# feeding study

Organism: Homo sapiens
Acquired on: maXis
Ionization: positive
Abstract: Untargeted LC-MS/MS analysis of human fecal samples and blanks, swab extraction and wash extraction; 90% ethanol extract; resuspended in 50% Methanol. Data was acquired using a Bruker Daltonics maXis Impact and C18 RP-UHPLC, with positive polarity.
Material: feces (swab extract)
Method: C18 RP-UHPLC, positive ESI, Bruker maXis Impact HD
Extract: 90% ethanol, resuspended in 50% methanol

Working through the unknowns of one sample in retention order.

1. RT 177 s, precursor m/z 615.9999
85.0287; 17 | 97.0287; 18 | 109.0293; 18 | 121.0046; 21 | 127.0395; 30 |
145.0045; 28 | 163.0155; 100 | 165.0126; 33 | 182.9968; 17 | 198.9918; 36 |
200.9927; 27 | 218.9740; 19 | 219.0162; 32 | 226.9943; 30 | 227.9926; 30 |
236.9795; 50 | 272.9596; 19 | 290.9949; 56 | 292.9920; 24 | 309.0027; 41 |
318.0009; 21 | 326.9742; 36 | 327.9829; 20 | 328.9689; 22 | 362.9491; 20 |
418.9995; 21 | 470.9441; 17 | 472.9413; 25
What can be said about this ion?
By mass alone: 109.0293 C6H5O2+, 85.0287 C4H5O2+. No formula scored well. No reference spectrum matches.

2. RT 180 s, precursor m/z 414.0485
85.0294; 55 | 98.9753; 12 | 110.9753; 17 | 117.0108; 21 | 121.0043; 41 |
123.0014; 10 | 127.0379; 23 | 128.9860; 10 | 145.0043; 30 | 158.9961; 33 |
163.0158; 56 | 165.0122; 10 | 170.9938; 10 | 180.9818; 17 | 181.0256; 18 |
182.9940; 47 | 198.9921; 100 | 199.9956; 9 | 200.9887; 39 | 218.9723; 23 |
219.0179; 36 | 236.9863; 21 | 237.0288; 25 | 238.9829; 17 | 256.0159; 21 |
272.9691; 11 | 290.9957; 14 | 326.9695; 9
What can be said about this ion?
Likely Sucralose, OCC1OC(OC2(CCl)OC(CCl)C(O)C2O)C(O)C(O)C1Cl or a close isomer (C12H19Cl3O8, [M+NH4]+). Estimated probability 0.88.
Ranked candidates for C12H19Cl3O8 [M+NH4]+: Sucralose, OCC1OC(OC2(CCl)OC(CCl)C(O)C2O)C(O)C(O)C1Cl 19% | OCC1OC(CCl)(OC2OC(CCl)C(Cl)C(O)C2O)C(O)C1O 15% | OCC1(OC2OC(CCl)C(Cl)C(O)C2O)OC(CCl)C(O)C1O 15% | OC1C(CCl)OC(OC2(CCl)OC(CCl)C(O)C2O)C(O)C1O 10% | CC1(OC2OC(CO)C(Cl)C(O)C2O)OC(C(Cl)Cl)C(O)C1O 8% | none of these 33%
Peak formulas, by exact mass: m/z 85.0294 C4H5O2+ | m/z 98.9753 C2H5Cl2+ | m/z 110.9753 C3H5Cl2+ | m/z 117.0108 C5H6ClO+ | m/z 121.0043 C4H6ClO2+ | m/z 128.9860 C3H7Cl2O+ | m/z 145.0043 C6H6ClO2+ | m/z 163.0158 C6H8ClO3+ | m/z 180.9818 C6H7Cl2O2+ | m/z 181.0256 C6H10ClO4+ | m/z 198.9921 C6H9Cl2O3+ | m/z 200.9887 C9H7Cl2O+ | m/z 219.0179 C6H13Cl2O4+ | m/z 236.9863 C6H12Cl3O3+ | m/z 290.9957 C9H14Cl3O4+

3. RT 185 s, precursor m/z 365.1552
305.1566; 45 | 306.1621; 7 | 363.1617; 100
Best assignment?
Tentative composition C14H30KO8+. This ion alone may not settle the call. Much of the strong signal is not assigned to this ion.

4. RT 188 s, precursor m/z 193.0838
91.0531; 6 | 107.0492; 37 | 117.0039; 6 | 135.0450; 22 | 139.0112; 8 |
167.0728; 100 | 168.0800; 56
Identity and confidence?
Tentative composition C9H14NaO3+. Much of the strong signal is not assigned to this ion.

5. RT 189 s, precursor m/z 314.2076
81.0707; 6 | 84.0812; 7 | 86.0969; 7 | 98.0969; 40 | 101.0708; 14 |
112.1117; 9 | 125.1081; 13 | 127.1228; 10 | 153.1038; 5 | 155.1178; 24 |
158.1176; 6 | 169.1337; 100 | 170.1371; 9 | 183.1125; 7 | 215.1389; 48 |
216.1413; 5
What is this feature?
By mass alone: 127.1228 C7H15N2+, 125.1081 C7H13N2+, 112.1117 C7H14N+, 101.0708 C4H9N2O+, 98.0969 C6H12N+, 86.0969 C5H12N+, 84.0812 C5H10N+, 81.0707 C6H9+. Ranked ion formulas (unconfirmed): C15H28N3O4+ (score 0.34, explains 88%). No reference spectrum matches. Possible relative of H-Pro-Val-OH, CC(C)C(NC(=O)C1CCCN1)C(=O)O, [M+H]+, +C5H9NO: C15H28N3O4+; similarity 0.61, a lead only.

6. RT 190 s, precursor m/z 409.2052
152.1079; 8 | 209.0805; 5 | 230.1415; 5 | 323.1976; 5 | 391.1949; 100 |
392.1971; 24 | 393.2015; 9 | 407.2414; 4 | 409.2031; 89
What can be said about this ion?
Mass differences fit H2O to 391.1949. By mass alone: 152.1079 C9H14NO+. Ranked ion formulas (unconfirmed): C20H27F2N4O3+ (score 0.09, explains 74%). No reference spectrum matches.

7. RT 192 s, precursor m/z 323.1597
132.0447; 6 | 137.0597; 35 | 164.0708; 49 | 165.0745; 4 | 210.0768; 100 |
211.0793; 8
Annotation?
Tentative composition C16H23N2O5+. A better scan would help confirm this. Estimated probability 0.71.
Peak formulas, by exact mass: m/z 132.0447 C8H6NO+ | m/z 137.0597 C8H9O2+ | m/z 164.0708 C9H10NO2+ | m/z 210.0768 C10H12NO4+

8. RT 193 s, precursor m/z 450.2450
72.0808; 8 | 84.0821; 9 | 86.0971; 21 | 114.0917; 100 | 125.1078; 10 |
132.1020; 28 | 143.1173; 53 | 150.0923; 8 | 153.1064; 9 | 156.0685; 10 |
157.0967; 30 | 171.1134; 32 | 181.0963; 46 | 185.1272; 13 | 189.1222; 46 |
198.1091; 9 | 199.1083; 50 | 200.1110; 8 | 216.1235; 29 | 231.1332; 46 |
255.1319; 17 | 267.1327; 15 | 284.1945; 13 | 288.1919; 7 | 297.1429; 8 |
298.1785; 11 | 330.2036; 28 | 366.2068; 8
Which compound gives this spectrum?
By mass alone: 150.0923 C9H12NO+, 125.1078 C7H13N2+, 86.0971 C5H12N+, 84.0821 C5H10N+, 72.0808 C4H10N+. No formula scored well. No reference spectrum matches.

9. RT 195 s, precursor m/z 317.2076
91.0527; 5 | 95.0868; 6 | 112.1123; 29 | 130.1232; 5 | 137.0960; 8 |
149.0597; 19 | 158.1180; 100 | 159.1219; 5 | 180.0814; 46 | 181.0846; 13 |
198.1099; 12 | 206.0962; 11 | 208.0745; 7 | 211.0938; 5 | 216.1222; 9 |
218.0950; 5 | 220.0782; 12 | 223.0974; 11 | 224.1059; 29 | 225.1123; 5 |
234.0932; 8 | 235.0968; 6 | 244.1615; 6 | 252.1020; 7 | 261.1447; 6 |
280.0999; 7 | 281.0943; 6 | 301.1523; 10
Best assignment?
Ion C15H29N2O5+, likely [M+H]+ of C15H28N2O5; structure open. Estimated probability 0.83.
Peak formulas, by exact mass: m/z 95.0868 C7H11+ | m/z 112.1123 C7H14N+ | m/z 130.1232 C7H16NO+ | m/z 137.0960 C9H13O+ | m/z 149.0597 C9H9O2+ | m/z 158.1180 C8H16NO2+ | m/z 216.1222 C10H18NO4+ | m/z 224.1059 C12H16O4+• | m/z 225.1123 C12H17O4+ | m/z 261.1447 C11H21N2O5+

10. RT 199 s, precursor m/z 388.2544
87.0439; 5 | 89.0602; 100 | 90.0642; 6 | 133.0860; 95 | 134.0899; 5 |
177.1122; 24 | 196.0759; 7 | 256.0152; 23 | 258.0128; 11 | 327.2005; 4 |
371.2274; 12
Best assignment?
Likely Octaethylene glycol, OCCOCCOCCOCCOCCOCCOCCOCCO (C16H34O9, [M+NH4]+). Estimated probability 0.86.
Ranked candidates for C16H34O9 [M+NH4]+: Octaethylene glycol, OCCOCCOCCOCCOCCOCCOCCOCCO 86% | none of these 14%
Peak formulas, by exact mass: m/z 87.0439 C4H7O2+ | m/z 89.0602 C4H9O2+ (piece *CCOCCO) | m/z 133.0860 C6H13O3+ (piece *CCOCCOCCO) | m/z 177.1122 C8H17O4+ (piece *CCOCCOCCOCCO) | m/z 327.2005 C14H31O8+ (piece *OCCOCCOCCOCCOCCOCCOCCO) | m/z 371.2274 C16H35O9+

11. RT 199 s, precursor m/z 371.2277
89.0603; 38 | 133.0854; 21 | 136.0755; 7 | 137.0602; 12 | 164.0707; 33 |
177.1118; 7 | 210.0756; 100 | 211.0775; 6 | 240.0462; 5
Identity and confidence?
Tentative composition C16H35O9+. A better scan would help confirm this. Much of the strong signal is not assigned to this ion.

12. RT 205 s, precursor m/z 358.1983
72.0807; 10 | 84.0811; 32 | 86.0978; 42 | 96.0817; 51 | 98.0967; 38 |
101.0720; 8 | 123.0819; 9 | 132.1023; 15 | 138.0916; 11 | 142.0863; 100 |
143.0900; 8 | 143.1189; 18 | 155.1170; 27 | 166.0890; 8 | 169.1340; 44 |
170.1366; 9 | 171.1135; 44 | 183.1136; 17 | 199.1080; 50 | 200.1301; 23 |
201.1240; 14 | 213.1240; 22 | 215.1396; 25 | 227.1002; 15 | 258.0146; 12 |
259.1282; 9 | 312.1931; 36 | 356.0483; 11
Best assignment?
Ion C16H28N3O6+, likely [M+H]+ of C16H27N3O6; structure open. Estimated probability 0.86.
Peak formulas, by exact mass: m/z 72.0807 C4H10N+ | m/z 84.0811 C5H10N+ | m/z 86.0978 C5H12N+ | m/z 96.0817 C6H10N+ | m/z 98.0967 C6H12N+ | m/z 101.0720 C4H9N2O+ | m/z 123.0819 C8H11O+ | m/z 132.1023 C6H14NO2+ | m/z 138.0916 C8H12NO+ | m/z 142.0863 C7H12NO2+ | m/z 143.1189 C7H15N2O+ | m/z 169.1340 C9H17N2O+ | m/z 171.1135 C8H15N2O2+ | m/z 183.1136 C9H15N2O2+ | m/z 199.1080 C9H15N2O3+ | m/z 200.1301 C10H18NO3+ | m/z 201.1240 C9H17N2O3+ | m/z 213.1240 C10H17N2O3+ | m/z 215.1396 C10H19N2O3+ | m/z 259.1282 C11H19N2O5+ | m/z 312.1931 C15H26N3O4+

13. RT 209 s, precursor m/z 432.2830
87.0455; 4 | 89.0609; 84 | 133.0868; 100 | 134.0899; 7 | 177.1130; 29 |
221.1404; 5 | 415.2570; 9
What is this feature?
Likely Nonaethylene glycol, OCCOCCOCCOCCOCCOCCOCCOCCOCCO (C18H38O10, [M+NH4]+). Estimated probability 0.88.
Ranked candidates for C18H38O10 [M+NH4]+: Nonaethylene glycol, OCCOCCOCCOCCOCCOCCOCCOCCOCCO 88% | none of these 12%
Peak formulas, by exact mass: m/z 89.0609 C4H9O2+ (piece *CCOCCO) | m/z 133.0868 C6H13O3+ (piece *CCOCCOCCO) | m/z 177.1130 C8H17O4+ (piece *CCOCCOCCOCCO) | m/z 221.1404 C10H21O5+ (piece *CCOCCOCCOCCOCCO) | m/z 415.2570 C18H39O10+

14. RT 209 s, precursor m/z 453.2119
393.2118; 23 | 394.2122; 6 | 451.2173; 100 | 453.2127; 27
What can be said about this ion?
Tentative composition C18H38KO10+. This ion alone may not settle the call. Much of the strong signal is not assigned to this ion.

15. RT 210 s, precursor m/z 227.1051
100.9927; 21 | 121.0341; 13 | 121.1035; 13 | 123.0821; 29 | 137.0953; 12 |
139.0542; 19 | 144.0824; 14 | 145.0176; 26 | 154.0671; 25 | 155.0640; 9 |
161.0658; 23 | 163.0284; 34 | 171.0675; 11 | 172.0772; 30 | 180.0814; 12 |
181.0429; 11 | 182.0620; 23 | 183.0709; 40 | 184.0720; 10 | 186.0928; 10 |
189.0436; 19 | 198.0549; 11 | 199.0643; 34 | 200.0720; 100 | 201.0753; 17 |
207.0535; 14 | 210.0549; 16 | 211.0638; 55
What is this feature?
Probably not a sample metabolite as such: calcium adduct ion, CaC7H20N2O2Na+. Estimated probability 0.61.

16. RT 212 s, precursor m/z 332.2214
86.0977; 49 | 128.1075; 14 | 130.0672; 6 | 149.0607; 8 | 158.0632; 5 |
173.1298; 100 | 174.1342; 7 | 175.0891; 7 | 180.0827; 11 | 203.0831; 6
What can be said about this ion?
Tentative composition C15H30N3O5+. Estimated probability 0.68.
Ranked candidates for C15H29N3O5 [M+H]+: Ser-Leu-Leu, CC(C)CC(NC(=O)C(CC(C)C)NC(=O)C(N)CO)C(=O)O 15% | Ser-Ile-Ile, CCC(C)C(NC(=O)C(NC(=O)C(N)CO)C(C)CC)C(=O)O 4% | Thr-Val-Leu, CC(C)CC(NC(=O)C(NC(=O)C(N)C(C)O)C(C)C)C(=O)O 4% | Ser-Ile-Leu, CCC(C)C(NC(=O)C(N)CO)C(=O)NC(CC(C)C)C(=O)O 4% | Ser-Leu-Ile, CCC(C)C(NC(=O)C(CC(C)C)NC(=O)C(N)CO)C(=O)O 3% | none of these 70%
Peak formulas, by exact mass: m/z 86.0977 C5H12N+ | m/z 128.1075 C7H14NO+ | m/z 149.0607 C9H9O2+ | m/z 173.1298 C8H17N2O2+

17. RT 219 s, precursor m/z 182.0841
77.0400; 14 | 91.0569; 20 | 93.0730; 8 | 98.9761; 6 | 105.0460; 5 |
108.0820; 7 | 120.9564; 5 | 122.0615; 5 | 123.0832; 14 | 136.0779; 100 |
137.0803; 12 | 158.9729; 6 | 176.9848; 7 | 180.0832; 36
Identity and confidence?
Mass differences fit CH2O2 to 136.0779. By mass alone: 108.0820 C7H10N+. No formula scored well. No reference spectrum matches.

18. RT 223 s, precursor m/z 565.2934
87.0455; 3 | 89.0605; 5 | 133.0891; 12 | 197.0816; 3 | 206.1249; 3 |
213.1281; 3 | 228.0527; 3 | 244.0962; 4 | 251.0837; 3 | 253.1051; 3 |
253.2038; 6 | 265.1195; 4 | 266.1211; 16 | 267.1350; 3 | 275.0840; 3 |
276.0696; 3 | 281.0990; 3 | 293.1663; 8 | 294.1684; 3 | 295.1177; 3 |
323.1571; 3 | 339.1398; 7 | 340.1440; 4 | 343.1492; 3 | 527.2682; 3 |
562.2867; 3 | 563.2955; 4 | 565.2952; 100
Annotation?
By mass alone: 89.0605 C4H9O2+, 87.0455 C4H7O2+. No formula scored well. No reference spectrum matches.

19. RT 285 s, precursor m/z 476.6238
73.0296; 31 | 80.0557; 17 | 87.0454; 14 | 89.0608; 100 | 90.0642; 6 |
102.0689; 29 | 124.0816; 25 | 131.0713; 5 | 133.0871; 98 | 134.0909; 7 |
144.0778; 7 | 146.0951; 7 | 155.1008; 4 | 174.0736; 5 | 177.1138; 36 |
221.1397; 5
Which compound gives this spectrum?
By mass alone: 133.0871 C6H13O3+, 89.0608 C4H9O2+, 87.0454 C4H7O2+, 73.0296 C3H5O2+. No formula scored well. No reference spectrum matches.
